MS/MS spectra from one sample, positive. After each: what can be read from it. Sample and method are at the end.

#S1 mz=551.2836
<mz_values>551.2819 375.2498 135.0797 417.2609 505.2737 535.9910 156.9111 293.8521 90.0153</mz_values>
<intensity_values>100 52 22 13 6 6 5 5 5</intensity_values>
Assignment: Likely formula C27H44O10 ([M+Na]+, ion C27H44NaO10+). This scan alone may not settle the call. Retention 898 s.
Peak assignments: m/z 135.0797 C9H11O+; m/z 375.2498 C21H36NaO4+; m/z 417.2609 C25H37O5+; m/z 505.2737 C26H42NaO8+; m/z 551.2819 C27H44NaO10+ precursor

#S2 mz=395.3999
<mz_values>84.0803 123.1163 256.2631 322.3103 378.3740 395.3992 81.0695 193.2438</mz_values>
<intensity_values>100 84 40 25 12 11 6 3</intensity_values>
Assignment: [M+H]+ of C25H50N2O; probably N-(2,2,6,6-tetramethylpiperidin-4-yl)hexadecanamide, CCCCCCCCCCCCCCCC(=O)NC1CC(C)(C)NC(C)(C)C1 or a near isomer. Retention 869 s.
Ranked candidates for C25H50N2O [M+H]+: N-(2,2,6,6-tetramethylpiperidin-4-yl)hexadecanamide, CCCCCCCCCCCCCCCC(=O)NC1CC(C)(C)NC(C)(C)C1 (0.70); none of these (0.30)
Peak assignments: m/z 81.0695 C6H9+; m/z 84.0803 C5H10N+; m/z 123.1163 C9H15+; m/z 256.2631 C16H34NO+; m/z 395.3992 C25H51N2O+ precursor

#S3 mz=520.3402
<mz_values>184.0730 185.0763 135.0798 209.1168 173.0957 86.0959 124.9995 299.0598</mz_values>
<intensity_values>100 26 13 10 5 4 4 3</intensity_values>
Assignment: Likely formula C26H50NO7P ([M+H]+, ion C26H51NO7P+). Class: Glycerophospholipids. Retention 888 s.
Peak assignments: m/z 135.0798 C9H11O+; m/z 173.0957 C12H13O+; m/z 184.0730 C5H15NO4P+; m/z 209.1168 C12H17O3+

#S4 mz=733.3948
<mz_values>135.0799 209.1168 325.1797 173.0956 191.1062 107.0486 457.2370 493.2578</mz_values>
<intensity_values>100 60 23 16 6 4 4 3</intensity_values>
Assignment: [M+H]+ of C43H56O10; a weak lead is CC(C)(c1ccc(OCC(O)CO)cc1)c1ccc(OCC(O)CCCC(O)COc2ccc(C(C)(C)c3ccc(OCC(O)CO)cc3)cc2)cc1 or something close to it. Class: Benzene and substituted derivatives. Retention 907 s.
Peak assignments: m/z 135.0799 C9H11O+; m/z 173.0956 C12H13O+; m/z 191.1062 C12H15O2+; m/z 209.1168 C12H17O3+

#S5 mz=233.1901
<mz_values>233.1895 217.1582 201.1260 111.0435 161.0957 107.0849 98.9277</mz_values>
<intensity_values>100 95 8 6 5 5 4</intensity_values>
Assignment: Likely formula C16H24O ([M+H]+, ion C16H25O+). Retention 903 s.
Ranked candidates for C16H24O [M+H]+: 1-(3,5-ditert-butylphenyl)ethanone, CC(=O)c1cc(C(C)(C)C)cc(C(C)(C)C)c1 (0.10); none of these (0.90)
Peak assignments: m/z 107.0849 C8H11+; m/z 161.0957 C11H13O+; m/z 217.1582 C15H21O+; m/z 233.1895 C16H25O+ precursor

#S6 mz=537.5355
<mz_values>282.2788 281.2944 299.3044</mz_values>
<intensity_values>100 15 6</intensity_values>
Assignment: [M+H]+ of C34H68N2O2; a weak lead is N-[2-(hexadecanoylamino)ethyl]hexadecanamide, CCCCCCCCCCCCCCCC(=O)NCCNC(=O)CCCCCCCCCCCCCCC or something close to it. Class: Fatty Acyls. Retention 880 s.
Ranked candidates for C34H68N2O2 [M+H]+: N-[2-(hexadecanoylamino)ethyl]hexadecanamide, CCCCCCCCCCCCCCCC(=O)NCCNC(=O)CCCCCCCCCCCCCCC (0.56); 2-hexyl-N-[2-(2-hexyldecanoylamino)ethyl]decanamide, CCCCCCCCC(CCCCCC)C(=O)NCCNC(=O)C(CCCCCC)CCCCCCCC (0.04); none of these (0.40)
Peak assignments: m/z 281.2944 C18H37N2+; m/z 282.2788 C18H36NO+; m/z 299.3044 C18H39N2O+

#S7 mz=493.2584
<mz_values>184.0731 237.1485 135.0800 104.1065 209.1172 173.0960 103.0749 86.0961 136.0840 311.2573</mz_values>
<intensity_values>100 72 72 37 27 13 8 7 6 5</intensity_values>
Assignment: Fragments with one fitting formula: 135.0800 C9H11O+, 104.1065 C5H14NO+, 103.0749 C5H11O2+, 86.0961 C5H12N+. Possible markers: 104.1065 (choline). Retention 879 s.

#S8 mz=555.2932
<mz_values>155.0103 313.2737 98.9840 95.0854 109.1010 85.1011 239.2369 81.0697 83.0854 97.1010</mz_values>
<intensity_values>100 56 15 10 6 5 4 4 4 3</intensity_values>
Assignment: Probably LPI 16:0, C25H49O12P, as [M+H-H2O]+. Retention 865 s.
Peak assignments: m/z 81.0697 C6H9+; m/z 85.1011 C6H13+; m/z 95.0854 C7H11+; m/z 98.9840 H4O4P+; m/z 109.1010 C8H13+; m/z 155.0103 C3H8O5P+; m/z 239.2369 C16H31O+

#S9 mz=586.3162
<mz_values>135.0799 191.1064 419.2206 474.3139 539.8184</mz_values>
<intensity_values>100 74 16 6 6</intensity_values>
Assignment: [M+NH4]+ of C36H40O6; best candidate, uncertain: CC(C)(c1ccc(O)cc1)c1ccc(OCC(O)COc2ccc(C(C)(C)c3ccc(OCC4CO4)cc3)cc2)cc1. Class: Benzene and substituted derivatives. Retention 912 s.
Ranked candidates for C36H40O6 [M+NH4]+: CC(C)(c1ccc(O)cc1)c1ccc(OCC(O)COc2ccc(C(C)(C)c3ccc(OCC4CO4)cc3)cc2)cc1 (0.56); CC1(C)c2ccc(cc2)OCC(O)COc2ccc(cc2)C(C)(C)c2ccc(cc2)OCC(O)COc2ccc1cc2 (0.12); none of these (0.32)
Peak assignments: m/z 135.0799 C9H11O+; m/z 191.1064 C12H15O2+; m/z 419.2206 C27H31O4+; m/z 474.3139 C35H40N+

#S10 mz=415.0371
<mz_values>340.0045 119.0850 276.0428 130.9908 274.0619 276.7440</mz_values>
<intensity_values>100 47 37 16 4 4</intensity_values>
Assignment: Neutral losses: C2H5NO2 to 340.0045. Fragments with one fitting formula: 119.0850 C9H11+. Retention 871 s.

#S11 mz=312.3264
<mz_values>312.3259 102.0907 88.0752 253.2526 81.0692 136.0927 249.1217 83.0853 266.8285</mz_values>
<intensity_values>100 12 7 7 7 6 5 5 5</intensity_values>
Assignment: Likely formula C20H41NO ([M+H]+, ion C20H42NO+). Retention 911 s.
Ranked candidates for C20H41NO [M+H]+: 4-hexadecylmorpholine, CCCCCCCCCCCCCCCCN1CCOCC1 (0.17); Icosanamide, CCCCCCCCCCCCCCCCCCCC(N)=O (0.08); none of these (0.75)
Peak assignments: m/z 81.0692 C6H9+; m/z 83.0853 C6H11+; m/z 88.0752 C4H10NO+; m/z 102.0907 C5H12NO+; m/z 312.3259 C20H42NO+ precursor

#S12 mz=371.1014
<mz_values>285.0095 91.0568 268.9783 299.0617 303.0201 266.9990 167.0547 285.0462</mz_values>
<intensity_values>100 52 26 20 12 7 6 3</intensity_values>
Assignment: Likely siloxane background ion. Retention 910 s.

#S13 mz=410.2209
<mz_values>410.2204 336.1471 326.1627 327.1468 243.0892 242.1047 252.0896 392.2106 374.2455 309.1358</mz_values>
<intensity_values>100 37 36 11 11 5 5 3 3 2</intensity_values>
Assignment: Best ion formula, uncertain: C21H33ClN3O3+. Retention 893 s.
Peak assignments: m/z 242.1047 C11H17ClN3O+; m/z 243.0892 C11H16ClN2O2+; m/z 252.0896 C12H15ClN3O+; m/z 309.1358 C16H22ClN2O2+; m/z 326.1627 C18H27ClO3+•; m/z 336.1471 C19H25ClO3+•; m/z 410.2204 C21H33ClN3O3+ precursor

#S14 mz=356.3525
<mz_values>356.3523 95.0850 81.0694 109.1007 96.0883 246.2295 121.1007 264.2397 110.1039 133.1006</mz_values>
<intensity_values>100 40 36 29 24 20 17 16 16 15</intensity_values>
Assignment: Best ion formula, uncertain: C22H46NO2+. Retention 873 s.
Peak assignments: m/z 81.0694 C6H9+; m/z 95.0850 C7H11+; m/z 109.1007 C8H13+; m/z 121.1007 C9H13+; m/z 133.1006 C10H13+; m/z 356.3523 C22H46NO2+ precursor

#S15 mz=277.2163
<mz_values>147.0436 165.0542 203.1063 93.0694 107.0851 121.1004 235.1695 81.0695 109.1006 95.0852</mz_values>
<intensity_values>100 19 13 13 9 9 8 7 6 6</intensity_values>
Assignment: Composition C18H29O2+; not identified further. Retention 902 s.

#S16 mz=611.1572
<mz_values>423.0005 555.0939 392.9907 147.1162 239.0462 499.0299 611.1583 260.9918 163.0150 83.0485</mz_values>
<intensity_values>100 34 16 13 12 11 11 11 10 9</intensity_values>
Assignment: Fragments with one fitting formula: 147.1162 C11H15+, 83.0485 C5H7O+. Retention 874 s.

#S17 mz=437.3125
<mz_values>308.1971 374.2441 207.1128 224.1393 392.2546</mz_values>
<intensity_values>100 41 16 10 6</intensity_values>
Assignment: Tentative formulas, best first: C23H41N4O4+, score 0.25. Retention 915 s.

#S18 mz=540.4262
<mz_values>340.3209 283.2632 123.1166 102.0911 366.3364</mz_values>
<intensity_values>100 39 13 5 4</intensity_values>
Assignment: Composition C31H58NO6+; not identified further. Retention 907 s.

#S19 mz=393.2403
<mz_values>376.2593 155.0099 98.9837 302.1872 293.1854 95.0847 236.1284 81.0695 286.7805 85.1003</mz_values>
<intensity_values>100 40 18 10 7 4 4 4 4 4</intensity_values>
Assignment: Best ion formula, uncertain: C21H38KO4+. Another ion of the same compound would help confirm this. Much of the strong signal is not assigned to this ion. Retention 867 s.

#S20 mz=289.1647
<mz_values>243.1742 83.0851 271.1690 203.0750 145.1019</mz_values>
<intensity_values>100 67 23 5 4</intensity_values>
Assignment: Composition C14H25O6+; not identified further. This scan alone may not settle the call. Much of the strong signal is not assigned to this ion. Retention 901 s.

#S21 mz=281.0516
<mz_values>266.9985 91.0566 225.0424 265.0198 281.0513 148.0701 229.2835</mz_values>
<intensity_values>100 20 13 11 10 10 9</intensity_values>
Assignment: Likely siloxane background ion. Retention 912 s.

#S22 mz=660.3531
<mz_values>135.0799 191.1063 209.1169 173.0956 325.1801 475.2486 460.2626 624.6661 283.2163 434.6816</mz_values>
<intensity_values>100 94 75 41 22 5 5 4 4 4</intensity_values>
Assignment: Likely CC(C)(c1ccc(OCC(O)CO)cc1)c1ccc(OCC(O)COc2ccc(C(C)(C)c3ccc(OCC4CO4)cc3)cc2)cc1 (C39H46O8, [M+NH4]+). Class: Benzene and substituted derivatives. Retention 906 s.
Ranked candidates for C39H46O8 [M+NH4]+: CC(C)(c1ccc(OCC(O)CO)cc1)c1ccc(OCC(O)COc2ccc(C(C)(C)c3ccc(OCC4CO4)cc3)cc2)cc1 (0.76); none of these (0.24)
Peak assignments: m/z 135.0799 C9H11O+; m/z 173.0956 C12H13O+; m/z 191.1063 C12H15O2+; m/z 209.1169 C12H17O3+

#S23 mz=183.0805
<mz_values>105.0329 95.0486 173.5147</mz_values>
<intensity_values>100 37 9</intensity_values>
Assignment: Likely formula C13H10O ([M+H]+, ion C13H11O+). This scan alone may not settle the call. Retention 882 s.
Ranked candidates for C13H10O [M+H]+: Benzophenone, O=C(c1ccccc1)c1ccccc1 (0.43); none of these (0.57)
Peak assignments: m/z 95.0486 C6H7O+; m/z 105.0329 C7H5O+

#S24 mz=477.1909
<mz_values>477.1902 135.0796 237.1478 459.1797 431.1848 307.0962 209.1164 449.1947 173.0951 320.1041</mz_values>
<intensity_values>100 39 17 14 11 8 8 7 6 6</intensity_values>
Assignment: Neutral losses: CO to 449.1947. Fragments with one fitting formula: 173.0951 C12H13O+, 135.0796 C9H11O+. Tentative formulas, best first: C29H25N4O3+, score 0.11; C23H34NaO7S+, score 0.09. Retention 875 s.

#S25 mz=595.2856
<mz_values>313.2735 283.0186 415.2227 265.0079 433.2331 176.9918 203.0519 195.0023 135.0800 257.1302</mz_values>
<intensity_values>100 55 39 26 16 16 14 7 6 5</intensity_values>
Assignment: Composition C25H49NaO12P+; not identified further. Retention 864 s.

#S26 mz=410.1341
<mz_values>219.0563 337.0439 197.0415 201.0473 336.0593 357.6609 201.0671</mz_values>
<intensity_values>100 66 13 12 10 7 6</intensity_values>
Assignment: Best ion formula, uncertain: C23H25NO2PS+. Retention 871 s.
Ranked candidates for C23H24NO2PS [M+H]+: CCCCNC(=O)c1ccccc1SP(=O)(c1ccccc1)c1ccccc1 (in silico) (0.13); none of these (0.87)
Peak assignments: m/z 219.0563 C12H12O2P+; m/z 337.0439 C19H14O2PS+

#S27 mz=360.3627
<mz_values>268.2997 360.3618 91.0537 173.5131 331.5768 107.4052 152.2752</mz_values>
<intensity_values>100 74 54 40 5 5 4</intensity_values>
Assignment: Cetalkonium, CCCCCCCCCCCCCCCC[N+](C)(C)Cc1ccccc1 or a close isomer (C25H46N, [M]+). Class: Benzene and substituted derivatives. Retention 903 s.
Ranked candidates for C25H46N [M]+: Cetalkonium, CCCCCCCCCCCCCCCC[N+](C)(C)Cc1ccccc1 (0.93); none of these (0.07)
Peak assignments: m/z 91.0537 C7H7+; m/z 268.2997 C18H38N+; m/z 360.3618 C25H46N+ precursor

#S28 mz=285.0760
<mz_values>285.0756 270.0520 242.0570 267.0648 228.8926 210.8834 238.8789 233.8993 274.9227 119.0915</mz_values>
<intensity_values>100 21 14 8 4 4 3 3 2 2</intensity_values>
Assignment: Likely formula C16H12O5 ([M+H]+, ion C16H13O5+). This scan alone may not settle the call. Retention 885 s.
Peak assignments: m/z 242.0570 C14H10O4+•; m/z 267.0648 C16H11O4+; m/z 270.0520 C15H10O5+•; m/z 285.0756 C16H13O5+ precursor

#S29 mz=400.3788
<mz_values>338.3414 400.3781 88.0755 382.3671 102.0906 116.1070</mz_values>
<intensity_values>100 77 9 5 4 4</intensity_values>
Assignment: Composition C24H50NO3+; not identified further. Retention 866 s.

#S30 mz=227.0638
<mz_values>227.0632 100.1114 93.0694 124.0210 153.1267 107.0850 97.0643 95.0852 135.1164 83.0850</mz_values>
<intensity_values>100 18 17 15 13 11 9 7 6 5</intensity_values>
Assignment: Best ion formula, uncertain: C13H11N2S+. Retention 891 s.

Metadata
Species: Sorghum bicolor
Acquired on: Orbitrap Fusion
Preparation in this study: Roots ground under dry ice, methanol-chloroform-water extraction, polar phase concentrated 5x; Acquity HSS T3 UPLC, water/acetonitrile with formic acid, Orbitrap Fusion, positive ESI, data-dependent HCD MS2.
Study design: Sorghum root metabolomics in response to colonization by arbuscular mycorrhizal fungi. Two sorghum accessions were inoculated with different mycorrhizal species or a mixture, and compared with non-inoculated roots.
Material: root
Method: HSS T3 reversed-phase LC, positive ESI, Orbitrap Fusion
Strain: accession PI29
Study: Sorghum Root Metabolomics
MassIVE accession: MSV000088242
